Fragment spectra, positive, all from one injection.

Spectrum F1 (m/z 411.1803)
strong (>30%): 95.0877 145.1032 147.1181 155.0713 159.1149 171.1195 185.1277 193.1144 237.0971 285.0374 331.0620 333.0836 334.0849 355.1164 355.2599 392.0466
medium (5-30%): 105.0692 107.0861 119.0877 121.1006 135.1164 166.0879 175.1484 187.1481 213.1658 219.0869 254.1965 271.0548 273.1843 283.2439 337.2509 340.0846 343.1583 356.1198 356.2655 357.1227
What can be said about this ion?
Tentative composition C24H27O6+. Much of the strong signal is not assigned to this ion. It comes off at 7.0 min.

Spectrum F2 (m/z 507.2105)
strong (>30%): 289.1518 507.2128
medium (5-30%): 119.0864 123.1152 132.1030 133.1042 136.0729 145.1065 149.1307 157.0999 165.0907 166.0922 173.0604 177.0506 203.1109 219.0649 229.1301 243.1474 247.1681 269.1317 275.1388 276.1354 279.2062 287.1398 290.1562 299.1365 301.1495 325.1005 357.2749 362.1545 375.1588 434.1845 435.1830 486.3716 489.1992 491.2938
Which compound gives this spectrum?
Mass differences fit H2O to 489.1992. Small ions: 165.0907 C10H13O2+, 157.0999 C12H13+. It comes off at 6.8 min.

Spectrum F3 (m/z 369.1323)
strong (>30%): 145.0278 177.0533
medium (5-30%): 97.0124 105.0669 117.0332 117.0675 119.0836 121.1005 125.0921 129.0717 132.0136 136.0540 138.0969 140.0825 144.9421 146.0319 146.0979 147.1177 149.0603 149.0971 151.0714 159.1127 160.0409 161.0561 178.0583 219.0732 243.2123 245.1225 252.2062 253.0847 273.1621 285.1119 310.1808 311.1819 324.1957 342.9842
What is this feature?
C21H21O6+; most likely C21H20O6 as [M+H]+. No structure assigned. (p = 0.81). It comes off at 7.0 min.
Annotated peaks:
  97.0124 CH5O5+
  117.0332 C8H5O+
  121.1005 C9H13+
  145.0278 C9H5O2+
  177.0533 C10H9O3+
  253.0847 C16H13O3+
  285.1119 C17H17O4+ (C4H4O2 lost)

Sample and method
Listed for the study as a whole: Homo sapiens, Rattus norvegicus
Instrument: maXis
Preparation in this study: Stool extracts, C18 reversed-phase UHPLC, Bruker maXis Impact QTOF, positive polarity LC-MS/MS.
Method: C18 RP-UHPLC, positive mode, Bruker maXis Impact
Material: stool
Data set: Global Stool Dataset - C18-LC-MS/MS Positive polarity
